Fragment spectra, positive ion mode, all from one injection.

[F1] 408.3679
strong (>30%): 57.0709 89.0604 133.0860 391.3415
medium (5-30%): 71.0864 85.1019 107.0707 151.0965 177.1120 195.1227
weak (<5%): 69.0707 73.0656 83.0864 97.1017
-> Tentatively 2-[2-[2-(2-tetradecoxyethoxy)ethoxy]ethoxy]ethanol, CCCCCCCCCCCCCCOCCOCCOCCOCCO or a related isomer (C22H46O5, [M+NH4]+). It comes off at 44.3 min.
Candidates for C22H46O5 [M+NH4]+, with the chance of each: 0.69 2-[2-[2-(2-tetradecoxyethoxy)ethoxy]ethoxy]ethanol, CCCCCCCCCCCCCCOCCOCCOCCOCCO; 0.31 something else
Assigned peaks: 195.1227 C8H19O5+; 151.0965 C6H15O4+; 107.0707 C4H11O3+; 85.1019 C6H13+; 71.0864 C5H11+; 57.0709 C4H9+

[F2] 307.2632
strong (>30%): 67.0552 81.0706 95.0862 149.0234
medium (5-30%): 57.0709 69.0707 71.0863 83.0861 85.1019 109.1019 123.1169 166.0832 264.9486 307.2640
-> The ion is C20H35O2+. It comes off at 43.8 min.
Assigned peaks: 307.2640 C20H35O2+ precursor; 123.1169 C9H15+; 109.1019 C8H13+; 95.0862 C7H11+; 85.1019 C6H13+; 83.0861 C6H11+; 81.0706 C6H9+; 71.0863 C5H11+; 69.0707 C5H9+; 67.0552 C5H7+; 57.0709 C4H9+

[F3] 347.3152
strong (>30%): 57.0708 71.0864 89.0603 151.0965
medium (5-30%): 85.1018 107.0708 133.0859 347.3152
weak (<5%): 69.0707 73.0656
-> Tentatively 2-[2-(2-tetradecoxyethoxy)ethoxy]ethanol, CCCCCCCCCCCCCCOCCOCCOCCO or a related isomer (C20H42O4, [M+H]+). It comes off at 44.4 min.
Candidates for C20H42O4 [M+H]+, with the chance of each: 0.59 2-[2-(2-tetradecoxyethoxy)ethoxy]ethanol, CCCCCCCCCCCCCCOCCOCCOCCO; 0.41 something else
Assigned peaks: 347.3152 C20H43O4+ precursor; 151.0965 C6H15O4+; 107.0708 C4H11O3+; 85.1018 C6H13+; 71.0864 C5H11+; 57.0708 C4H9+

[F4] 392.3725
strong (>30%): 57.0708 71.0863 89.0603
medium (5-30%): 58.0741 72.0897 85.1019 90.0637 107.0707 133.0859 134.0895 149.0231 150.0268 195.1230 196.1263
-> Tentatively 2-[2-(2-hexadecoxyethoxy)ethoxy]ethanol, CCCCCCCCCCCCCCCCOCCOCCOCCO or a related isomer (C22H46O4, [M+NH4]+). It comes off at 44.4 min.
Candidates for C22H46O4 [M+NH4]+, with the chance of each: 0.40 2-[2-(2-hexadecoxyethoxy)ethoxy]ethanol, CCCCCCCCCCCCCCCCOCCOCCOCCO; 0.60 something else
Assigned peaks: 107.0707 C4H11O3+; 85.1019 C6H13+; 71.0863 C5H11+; 57.0708 C4H9+

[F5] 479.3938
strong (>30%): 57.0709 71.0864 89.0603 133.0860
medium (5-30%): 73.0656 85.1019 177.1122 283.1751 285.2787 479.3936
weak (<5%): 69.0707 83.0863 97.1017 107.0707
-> Tentatively 3,6,9,12,15,18-Hexaoxadotriacontan-1-ol, CCCCCCCCCCCCCCOCCOCCOCCOCCOCCOCCO or a related isomer (C26H54O7, [M+H]+). Class: Organooxygen compounds. It comes off at 43.9 min.
Candidates for C26H54O7 [M+H]+, with the chance of each: 0.67 3,6,9,12,15,18-Hexaoxadotriacontan-1-ol, CCCCCCCCCCCCCCOCCOCCOCCOCCOCCOCCO; 0.33 something else
Assigned peaks: 479.3936 C26H55O7+ precursor; 107.0707 C4H11O3+; 85.1019 C6H13+; 83.0863 C6H11+; 73.0656 C4H9O+; 71.0864 C5H11+; 57.0709 C4H9+

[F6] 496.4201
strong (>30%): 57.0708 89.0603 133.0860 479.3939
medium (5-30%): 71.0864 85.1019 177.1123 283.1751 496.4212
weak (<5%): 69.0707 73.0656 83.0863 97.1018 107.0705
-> Tentatively 3,6,9,12,15,18-Hexaoxadotriacontan-1-ol, CCCCCCCCCCCCCCOCCOCCOCCOCCOCCOCCO or a related isomer (C26H54O7, [M+NH4]+). Class: Organooxygen compounds. It comes off at 43.9 min.
Candidates for C26H54O7 [M+NH4]+, with the chance of each: 0.58 3,6,9,12,15,18-Hexaoxadotriacontan-1-ol, CCCCCCCCCCCCCCOCCOCCOCCOCCOCCOCCO; 0.42 something else
Assigned peaks: 496.4212 C26H58NO7+ precursor; 97.1018 C7H13+; 85.1019 C6H13+; 73.0656 C4H9O+; 71.0864 C5H11+; 57.0708 C4H9+

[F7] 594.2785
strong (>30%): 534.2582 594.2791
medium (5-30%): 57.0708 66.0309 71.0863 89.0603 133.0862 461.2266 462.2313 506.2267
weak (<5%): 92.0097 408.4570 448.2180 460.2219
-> Low-mass fragments fit 133.0862 C6H13O3+, 89.0603 C4H9O2+, 71.0863 C5H11+. It comes off at 44.1 min.

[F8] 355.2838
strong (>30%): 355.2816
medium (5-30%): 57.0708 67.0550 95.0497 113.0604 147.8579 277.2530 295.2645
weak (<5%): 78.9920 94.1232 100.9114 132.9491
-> Ranked ion formulas (unconfirmed): C21H39O4+ (score 0.71, explains 48%). The first would be C21H38O4 as [M+H]+. If C21H39O4+: fragment formulas: 295.2645 C19H35O2+, 277.2530 C19H33O+, 113.0604 C6H9O2+, 95.0497 C6H7O+, 67.0550 C5H7+, 57.0708 C4H9+. Neutral losses: C2H4O2 to 295.2645. It comes off at 43.9 min.

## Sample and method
Instrument: Q Exactive
Study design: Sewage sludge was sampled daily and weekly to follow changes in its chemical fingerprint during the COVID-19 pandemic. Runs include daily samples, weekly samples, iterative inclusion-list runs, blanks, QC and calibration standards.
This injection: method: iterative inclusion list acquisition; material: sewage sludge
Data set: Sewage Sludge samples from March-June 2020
